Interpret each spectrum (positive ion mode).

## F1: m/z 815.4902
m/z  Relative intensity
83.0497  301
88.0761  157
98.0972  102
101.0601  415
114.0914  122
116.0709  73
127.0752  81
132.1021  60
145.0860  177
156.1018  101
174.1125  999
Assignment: [M+H]+ of C41H70N2O14; best candidate, uncertain: COC1C(O)CC(=O)OC(C)CC=CC=CC(OC2CCC(N)C(C)O2)C(C)CC(CC=O)C1OC1OC(C)C(OC2CC(C)(O)C(O)C(C)O2)C(N(C)C)C1O. Class: Organooxygen compounds. Confidence 0.60. RT = 3.8 min.
Peaks: 83.0497 C5H7O+; 88.0761 C4H10NO+; 98.0972 C6H12N+; 101.0601 C5H9O2+; 114.0914 C6H12NO+; 116.0709 C5H10NO2+; 127.0752 C7H11O2+; 132.1021 C6H14NO2+; 145.0860 C7H13O3+; 156.1018 C8H14NO2+; 174.1125 C8H16NO3+
Chance of each structure for C41H70N2O14 [M+H]+: 0.60 COC1C(O)CC(=O)OC(C)CC=CC=CC(OC2CCC(N)C(C)O2)C(C)CC(CC=O)C1OC1OC(C)C(OC2CC(C)(O)C(O)C(C)O2)C(N(C)C)C1O; 0.40 other

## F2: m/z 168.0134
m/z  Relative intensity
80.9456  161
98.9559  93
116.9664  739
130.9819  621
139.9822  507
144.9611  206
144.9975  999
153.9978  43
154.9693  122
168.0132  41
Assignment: Reads as inorganic or metal-containing ion. Confidence 0.80. RT = 3.8 min

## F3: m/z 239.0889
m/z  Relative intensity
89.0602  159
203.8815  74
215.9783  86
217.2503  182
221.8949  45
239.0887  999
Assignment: Composition C10H16NaO5+; not identified further. This ion alone may not settle the call. RT = 3.8 min

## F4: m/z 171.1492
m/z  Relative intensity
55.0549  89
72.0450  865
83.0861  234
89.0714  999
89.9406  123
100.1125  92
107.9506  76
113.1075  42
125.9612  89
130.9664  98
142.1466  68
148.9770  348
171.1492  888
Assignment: Likely formula C9H18N2O ([M+H]+, ion C9H19N2O+). Confidence 0.87. RT = 4.0 min.
Peaks: 55.0549 C4H7+; 72.0450 C3H6NO+; 83.0861 C6H11+; 89.0714 C3H9N2O+; 100.1125 C6H14N+; 113.1075 C6H13N2+; 171.1492 precursor
Chance of each structure for C9H18N2O [M+H]+: 0.49 3-Cyclohexyl-1,1-dimethylurea, CN(C)C(=O)NC1CCCCC1; 0.51 other

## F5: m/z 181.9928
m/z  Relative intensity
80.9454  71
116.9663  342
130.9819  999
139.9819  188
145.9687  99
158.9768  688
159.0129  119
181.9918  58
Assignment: Reads as inorganic or metal-containing ion. Confidence 0.80. RT = 4.1 min

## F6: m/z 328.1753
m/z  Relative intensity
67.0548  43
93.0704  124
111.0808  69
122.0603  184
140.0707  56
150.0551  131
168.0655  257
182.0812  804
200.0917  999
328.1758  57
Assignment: [M+H]+ of C16H25NO6; best candidate, uncertain: COC(=O)C1(C(O)C2C=CCCC2)NC(=O)C(CCO)C1(C)O. Class: Carboxylic acids and derivatives. Confidence 0.53. RT = 3.8 min.
Peaks: 67.0548 C5H7+; 93.0704 C7H9+; 111.0808 C7H11O+; 122.0603 C7H8NO+; 140.0707 C7H10NO2+; 150.0551 C8H8NO2+; 168.0655 C8H10NO3+; 182.0812 C9H12NO3+; 200.0917 C9H14NO4+; 328.1758 precursor
Chance of each structure for C16H25NO6 [M+H]+: 0.53 COC(=O)C1(C(O)C2C=CCCC2)NC(=O)C(CCO)C1(C)O; 0.47 other

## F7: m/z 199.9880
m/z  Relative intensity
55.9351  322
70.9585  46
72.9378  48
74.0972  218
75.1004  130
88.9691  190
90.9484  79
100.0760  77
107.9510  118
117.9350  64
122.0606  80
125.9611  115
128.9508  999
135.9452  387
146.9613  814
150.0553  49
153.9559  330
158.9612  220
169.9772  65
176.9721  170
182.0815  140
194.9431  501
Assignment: Reads as inorganic or metal-containing ion. Confidence 0.80. RT = 3.7 min

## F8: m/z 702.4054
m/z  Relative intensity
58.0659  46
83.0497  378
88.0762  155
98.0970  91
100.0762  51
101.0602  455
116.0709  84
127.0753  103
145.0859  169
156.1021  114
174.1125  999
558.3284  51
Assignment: [M+H]+ of C35H59NO13, probably Turimycin, COC1C(O)CC(=O)OC(C)CC=CC=CC(O)C(C)CC(CC=O)C1OC1OC(C)C(OC2CC(C)(O)C(O)C(C)O2)C(N(C)C)C1O. Class: Organooxygen compounds. Confidence 0.78. RT = 3.9 min.
Peaks: 58.0659 C3H8N+; 83.0497 C5H7O+; 88.0762 C4H10NO+; 98.0970 C6H12N+; 100.0762 C5H10NO+; 101.0602 C5H9O2+; 116.0709 C5H10NO2+; 127.0753 C7H11O2+; 145.0859 C7H13O3+ (piece *C1CC(C)(O)C(O)C(C)O1); 156.1021 C8H14NO2+; 174.1125 C8H16NO3+; 558.3284 C28H48NO10+
Chance of each structure for C35H59NO13 [M+H]+: 0.78 Turimycin, COC1C(O)CC(=O)OC(C)CC=CC=CC(O)C(C)CC(CC=O)C1OC1OC(C)C(OC2CC(C)(O)C(O)C(C)O2)C(N(C)C)C1O; 0.22 other

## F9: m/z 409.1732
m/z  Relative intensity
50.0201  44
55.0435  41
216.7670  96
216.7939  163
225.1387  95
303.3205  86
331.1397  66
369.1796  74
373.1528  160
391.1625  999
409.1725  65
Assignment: Best ion formula, uncertain: C21H26N2NaO5+. Confidence 0.72. RT = 4.0 min.
Peaks: 225.1387 C15H17N2+; 391.1625 C21H24N2NaO4+; 409.1725 precursor

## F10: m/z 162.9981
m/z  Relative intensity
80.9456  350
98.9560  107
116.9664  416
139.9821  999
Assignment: Reads as inorganic or metal-containing ion. Confidence 0.80. RT = 3.9 min

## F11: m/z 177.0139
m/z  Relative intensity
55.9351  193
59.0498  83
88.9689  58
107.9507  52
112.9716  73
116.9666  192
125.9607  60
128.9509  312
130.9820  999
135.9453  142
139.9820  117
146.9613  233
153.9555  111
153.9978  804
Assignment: Reads as inorganic or metal-containing ion. Confidence 0.80. RT = 3.7 min

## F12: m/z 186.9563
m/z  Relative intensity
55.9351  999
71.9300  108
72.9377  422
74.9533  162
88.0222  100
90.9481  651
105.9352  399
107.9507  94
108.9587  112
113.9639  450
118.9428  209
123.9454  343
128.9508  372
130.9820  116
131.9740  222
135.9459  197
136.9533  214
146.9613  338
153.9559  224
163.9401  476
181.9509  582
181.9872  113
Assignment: Reads as inorganic or metal-containing ion. Confidence 0.80. RT = 4.1 min

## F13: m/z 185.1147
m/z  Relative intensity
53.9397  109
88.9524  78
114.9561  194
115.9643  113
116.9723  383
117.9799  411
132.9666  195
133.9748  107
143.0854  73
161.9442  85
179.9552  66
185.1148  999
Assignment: Reads as inorganic or metal-containing ion. Confidence 0.80. RT = 3.9 min

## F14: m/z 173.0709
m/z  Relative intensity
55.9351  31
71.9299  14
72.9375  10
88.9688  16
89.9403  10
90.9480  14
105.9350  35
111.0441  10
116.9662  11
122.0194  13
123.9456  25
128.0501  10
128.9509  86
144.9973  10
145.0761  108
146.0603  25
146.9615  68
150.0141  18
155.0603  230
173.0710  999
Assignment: Likely formula C10H8N2O ([M+H]+, ion C10H9N2O+). Confidence 0.78. RT = 3.9 min.
Peaks: 128.0501 C9H6N+; 145.0761 C9H9N2+; 146.0603 C9H8NO+; 155.0603 C10H7N2+; 173.0710 precursor

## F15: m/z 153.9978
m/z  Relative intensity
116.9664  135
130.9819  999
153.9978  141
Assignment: Reads as inorganic or metal-containing ion. Confidence 0.80. RT = 3.8 min

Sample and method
Acquired on: Q Exactive HF
Preparation in this study: Commercial natural product pool at 5 ug/mL; Q Exactive HF LC-MS/MS in DDA mode with varied acquisition parameters.
Sample metadata: dose: 5 ug/mL; method: DDA, Top 10; material: commercial natural products pool
Study: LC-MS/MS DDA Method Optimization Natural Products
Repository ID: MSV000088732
